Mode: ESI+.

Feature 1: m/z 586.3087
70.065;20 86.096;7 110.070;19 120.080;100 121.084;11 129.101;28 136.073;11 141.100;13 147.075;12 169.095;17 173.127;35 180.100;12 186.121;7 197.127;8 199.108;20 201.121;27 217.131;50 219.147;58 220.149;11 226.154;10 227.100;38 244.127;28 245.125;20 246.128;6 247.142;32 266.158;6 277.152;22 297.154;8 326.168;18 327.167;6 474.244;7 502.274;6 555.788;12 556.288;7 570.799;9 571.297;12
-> Small ions: 86.096 C5H12N+, 70.065 C4H8N+. Often a marker: 70.065 (proline immonium); isomers are possible. Formula: undetermined. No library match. Eluted at 3.9 min.

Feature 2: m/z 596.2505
126.021;16 [C2H8NO3S+] 159.115;5 [C12H15+] 199.147;6 [C15H19+] 208.061;13 [C7H14NO4S+] 209.131;6 [C16H17+] 211.146;3 213.162;6 [C16H21+] 227.141;13 [C16H19O+] 227.178;6 [C17H23+] 241.193;4 [C18H25+] 319.239;15 [C24H31+] 320.242;5 337.250;49 [C24H33O+] 338.253;14 352.154;3 462.263;100 463.266;36 464.265;8 480.272;7
-> [M+H]+ of C26H45NO10S2; a weak lead is 3-Sulfocholyltaurine, CC(CCC(=O)NCCS(=O)(=O)O)C1CCC2C3C(O)CC4CC(OS(=O)(=O)O)CCC4(C)C3CC(O)C12C or something close to it. Likely class: Steroids and steroid derivatives. (p = 0.53). Eluted at 3.9 min.
Ranked candidates for C26H45NO10S2 [M+H]+: 3-Sulfocholyltaurine, CC(CCC(=O)NCCS(=O)(=O)O)C1CCC2C3C(O)CC4CC(OS(=O)(=O)O)CCC4(C)C3CC(O)C12C (40%); CC(CCC(=O)NCCS(=O)(=O)O)C1CCC2C3C(OS(=O)(=O)O)CC4CC(O)CCC4(C)C3CC(O)C12C (13%); CC(CCC(=O)NCCS(=O)(=O)O)C1CCC2C3C(OS(=O)(=O)O)C(O)C4CC(O)CCC4(C)C3CCC12C (6%); other (41%)

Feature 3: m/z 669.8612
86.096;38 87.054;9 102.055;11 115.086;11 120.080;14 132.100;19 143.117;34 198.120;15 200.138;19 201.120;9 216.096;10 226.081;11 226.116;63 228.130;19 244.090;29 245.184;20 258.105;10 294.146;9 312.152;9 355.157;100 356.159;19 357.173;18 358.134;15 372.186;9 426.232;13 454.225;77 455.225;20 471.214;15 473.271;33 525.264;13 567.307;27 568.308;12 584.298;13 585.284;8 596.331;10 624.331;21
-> Small ions: 120.080 C8H10N+, 115.086 C5H11N2O+, 102.055 C4H8NO2+, 87.054 C3H7N2O+, 86.096 C5H12N+. Often a marker: 86.096 (leucine or isoleucine immonium); isomers are possible. Formula: undetermined. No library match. Eluted at 4.0 min.

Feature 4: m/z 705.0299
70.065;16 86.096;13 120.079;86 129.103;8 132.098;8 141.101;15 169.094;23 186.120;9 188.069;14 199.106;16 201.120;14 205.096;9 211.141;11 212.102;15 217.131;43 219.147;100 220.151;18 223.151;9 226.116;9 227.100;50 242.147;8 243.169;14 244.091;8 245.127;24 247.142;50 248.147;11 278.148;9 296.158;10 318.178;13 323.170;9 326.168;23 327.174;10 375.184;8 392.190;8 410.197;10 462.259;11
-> Small ions: 129.103 C6H13N2O+, 86.096 C5H12N+, 70.065 C4H8N+. Often a marker: 70.065 (proline immonium); isomers are possible. Formula: undetermined. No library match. Eluted at 4.0 min.

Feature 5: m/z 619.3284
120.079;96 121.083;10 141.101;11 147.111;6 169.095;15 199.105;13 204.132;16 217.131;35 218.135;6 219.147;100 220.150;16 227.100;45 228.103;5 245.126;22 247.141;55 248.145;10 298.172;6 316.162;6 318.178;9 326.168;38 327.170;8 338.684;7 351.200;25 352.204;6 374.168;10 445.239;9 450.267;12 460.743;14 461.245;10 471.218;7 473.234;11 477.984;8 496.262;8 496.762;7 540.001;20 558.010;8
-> Small ions: 147.111 C6H15N2O2+. Formula: undetermined. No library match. Eluted at 4.1 min.

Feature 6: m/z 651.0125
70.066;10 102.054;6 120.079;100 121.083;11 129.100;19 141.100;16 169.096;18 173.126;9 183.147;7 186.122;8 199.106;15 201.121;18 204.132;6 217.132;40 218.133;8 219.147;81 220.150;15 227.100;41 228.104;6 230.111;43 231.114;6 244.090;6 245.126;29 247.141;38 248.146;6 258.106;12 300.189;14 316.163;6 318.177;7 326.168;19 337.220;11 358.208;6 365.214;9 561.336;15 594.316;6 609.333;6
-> Small ions: 102.054 C4H8NO2+, 70.066 C4H8N+. Formula: undetermined. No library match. Eluted at 4.1 min.

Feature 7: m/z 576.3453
70.066;17 [C4H8N+] 86.096;32 [C5H12N+] 127.085;11 155.079;26 [C7H11N2O2+] 183.147;32 [C10H19N2O+] 211.142;17 [C11H19N2O2+] 231.167;36 232.171;6 240.157;7 254.151;8 [C17H20NO+] 283.164;6 313.689;11 314.190;5 317.194;9 327.685;6 331.189;15 [C20H27O4+] 342.199;41 342.702;18 356.198;15 356.698;9 382.254;5 390.727;60 391.227;30 391.729;8 393.220;6 [C18H29N6O4+ (loss of C10H17NO2)] 404.723;100 405.225;52 405.726;16 410.248;23 441.304;6 447.267;22 447.769;14 461.265;18 461.766;11 467.269;14 564.320;8
-> Best ion formula, uncertain: C28H46N7O6+. The call may need more than this one scan. (p = 0.50). Eluted at 4.1 min.

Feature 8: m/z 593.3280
343.162;100 344.169;73 345.173;15 466.230;5 [C26H32N3O5+ (loss of C7H13NO)] 467.236;5 [C28H35O6+ (loss of C5H10N4)] 468.245;14 [C26H34N3O5+ (loss of C7H11NO)] 469.251;12 [C28H37O6+ (loss of C5H8N4)] 470.255;3 591.313;15 593.328;22 [C33H45N4O6+ (precursor)]
-> Ion C33H45N4O6+, likely [M+H]+ of C33H44N4O6; structure open. Likely class: Tetrapyrroles and derivatives. (p = 0.88). Eluted at 4.1 min.
Ranked candidates for C33H44N4O6 [M+H]+: CCC1=C(C)C(=O)NC1CC1=NC(=Cc2[nH]c(CC3NC(=O)C(CC)C3C)c(C)c2CCC(=O)O)C(CCC(=O)O)=C1C (in silico) (12%); CCC=C(C)C(Cc1[nH]c(C=C2N=C(CC3NC(=O)C(C)=C3CC)C(C)=C2CCC(=O)O)c(CCC(=O)O)c1C)NC=O (4%); other (84%)

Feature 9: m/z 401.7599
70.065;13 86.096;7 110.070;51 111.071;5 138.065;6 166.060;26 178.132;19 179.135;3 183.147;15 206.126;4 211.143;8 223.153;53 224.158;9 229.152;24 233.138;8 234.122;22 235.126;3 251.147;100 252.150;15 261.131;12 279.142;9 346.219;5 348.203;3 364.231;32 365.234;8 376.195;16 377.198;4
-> Small ions: 86.096 C5H12N+, 70.065 C4H8N+. Formula: undetermined. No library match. Eluted at 4.1 min.

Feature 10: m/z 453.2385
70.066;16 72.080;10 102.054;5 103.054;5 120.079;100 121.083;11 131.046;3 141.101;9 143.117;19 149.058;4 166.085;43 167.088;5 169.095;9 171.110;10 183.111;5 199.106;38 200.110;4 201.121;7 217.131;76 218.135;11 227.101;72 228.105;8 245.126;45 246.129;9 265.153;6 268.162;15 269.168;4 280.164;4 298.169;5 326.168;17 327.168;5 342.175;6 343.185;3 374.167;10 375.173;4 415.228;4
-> Small ions: 103.054 C8H7+, 72.080 C4H10N+, 70.066 C4H8N+. Often a marker: 70.066 (proline immonium); isomers are possible. Formula: undetermined. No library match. Eluted at 4.1 min.

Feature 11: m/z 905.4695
199.105;6 217.131;16 [C13H17N2O+] 227.100;37 228.103;3 245.126;16 265.152;8 268.163;13 [C13H22N3O3+] 298.172;4 316.161;3 326.168;43 327.171;7 387.236;7 415.230;7 441.304;5 471.220;16 472.223;4 473.235;7 491.245;100 492.248;27 493.250;4 542.292;4 570.287;17 571.290;5 638.314;7 641.323;6 735.365;66 736.368;29 737.372;7 740.390;14 741.394;5 806.398;5 850.464;5 [C44H64N7O10+ (loss of C2HNO)] 905.469;39 [C46H65N8O11+ (precursor)]
-> [M+H]+ of C46H64N8O11; a weak lead is CC(NC(=O)C(N)C(C)C)C(=O)N1CCCC1C(=O)NC(Cc1ccccc1)C(=O)N1CCCC1C(=O)NC(CCC(=O)O)C(=O)NC(C(=O)NC(Cc1ccccc1)C(=O)O)C(C)C or something close to it. Likely class: Carboxylic acids and derivatives. A better scan would help confirm this. (p = 0.52). Eluted at 4.1 min.
Ranked candidates for C46H64N8O11 [M+H]+: CC(NC(=O)C(N)C(C)C)C(=O)N1CCCC1C(=O)NC(Cc1ccccc1)C(=O)N1CCCC1C(=O)NC(CCC(=O)O)C(=O)NC(C(=O)NC(Cc1ccccc1)C(=O)O)C(C)C (25%); CC(C)CC(NC(=O)CN)C(=O)N1CCCC1C(=O)NC(Cc1ccccc1)C(=O)N1CCCC1C(=O)NC(CCC(=O)O)C(=O)NC(C(=O)NC(Cc1ccccc1)C(=O)O)C(C)C (in silico) (3%); other (72%)

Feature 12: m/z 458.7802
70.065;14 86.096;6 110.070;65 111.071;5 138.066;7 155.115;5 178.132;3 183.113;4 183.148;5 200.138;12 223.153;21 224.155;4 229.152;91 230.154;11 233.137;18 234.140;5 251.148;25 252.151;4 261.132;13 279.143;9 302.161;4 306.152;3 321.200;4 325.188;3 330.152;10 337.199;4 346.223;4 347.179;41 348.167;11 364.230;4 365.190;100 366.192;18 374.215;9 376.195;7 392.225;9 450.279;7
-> Small ions: 86.096 C5H12N+, 70.065 C4H8N+. Formula: undetermined. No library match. Eluted at 4.2 min.

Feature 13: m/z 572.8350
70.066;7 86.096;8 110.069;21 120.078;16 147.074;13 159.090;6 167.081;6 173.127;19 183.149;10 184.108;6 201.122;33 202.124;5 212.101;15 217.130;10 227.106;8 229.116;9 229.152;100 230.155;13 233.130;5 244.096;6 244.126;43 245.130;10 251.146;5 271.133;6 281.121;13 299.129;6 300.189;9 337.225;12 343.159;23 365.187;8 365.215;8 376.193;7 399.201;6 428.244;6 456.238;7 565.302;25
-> Small ions: 147.074 C5H11N2O3+, 86.096 C5H12N+, 70.066 C4H8N+. Formula: undetermined. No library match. Eluted at 4.2 min.

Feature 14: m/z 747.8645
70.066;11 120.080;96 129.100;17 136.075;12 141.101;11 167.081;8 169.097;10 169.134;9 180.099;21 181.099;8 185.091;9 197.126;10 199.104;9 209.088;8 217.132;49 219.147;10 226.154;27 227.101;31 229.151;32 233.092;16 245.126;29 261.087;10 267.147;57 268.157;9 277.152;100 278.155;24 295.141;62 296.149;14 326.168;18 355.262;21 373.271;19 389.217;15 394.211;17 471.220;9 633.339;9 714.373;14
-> Small ions: 169.134 C9H17N2O+, 70.066 C4H8N+. Formula: undetermined. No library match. Eluted at 4.2 min.

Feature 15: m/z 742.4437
120.079;6 [C8H10N+] 127.085;16 [C6H11N2O+] 155.080;42 [C7H11N2O2+] 183.148;56 [C10H19N2O+] 184.152;6 211.142;79 [C11H19N2O2+] 212.145;10 217.132;8 [C13H17N2O+] 227.173;5 [C12H23N2O2+] 231.168;27 [C11H23N2O3+] 245.127;11 [C14H17N2O2+] 274.152;9 [C15H20N3O2+] 284.137;22 [C16H18N3O2+] 296.230;5 302.148;24 [C16H20N3O3+] 303.150;5 324.226;38 [C17H30N3O3+] 325.228;8 358.210;6 370.210;9 [C21H28N3O3+] 371.206;13 399.200;32 400.203;9 441.304;100 442.307;28 443.306;5 484.288;26 485.290;8 512.283;33 513.285;11 588.371;8 597.371;18 598.375;8 625.366;34 626.369;15 742.444;56 [C38H60N7O8+ (precursor)]
-> [M+H]+ of C38H59N7O8; a weak lead is CCC(C)C(NC(=O)C(NC(=O)C1CCCN1C(=O)C(Cc1ccccc1)NC(=O)C1CCCN1C(=O)CN)C(C)CC)C(=O)NC(C(=O)O)C(C)C or something close to it. Likely class: Polypeptides. (p = 0.52). Eluted at 4.2 min.
Ranked candidates for C38H59N7O8 [M+H]+: CCC(C)C(NC(=O)C(NC(=O)C1CCCN1C(=O)C(Cc1ccccc1)NC(=O)C1CCCN1C(=O)CN)C(C)CC)C(=O)NC(C(=O)O)C(C)C (42%); CCC(C)C(NC(=O)C1CCCN1C(=O)C(Cc1ccccc1)NC(=O)C1CCCN1C(=O)CN)C(=O)NC(CC(C)C)C(=O)NC(C(=O)O)C(C)C (12%); other (46%)

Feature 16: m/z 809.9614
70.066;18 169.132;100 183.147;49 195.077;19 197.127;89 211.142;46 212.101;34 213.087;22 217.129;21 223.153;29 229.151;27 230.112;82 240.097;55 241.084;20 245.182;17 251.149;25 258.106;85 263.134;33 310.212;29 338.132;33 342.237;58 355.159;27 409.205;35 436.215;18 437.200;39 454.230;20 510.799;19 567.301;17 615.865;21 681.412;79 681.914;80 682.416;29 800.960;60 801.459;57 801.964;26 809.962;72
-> Small ions: 70.066 C4H8N+. Often a marker: 70.066 (proline immonium); isomers are possible. Formula: undetermined. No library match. Eluted at 4.3 min.

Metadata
Sample origin: Mus musculus
Mass spectrometer: impact
Method: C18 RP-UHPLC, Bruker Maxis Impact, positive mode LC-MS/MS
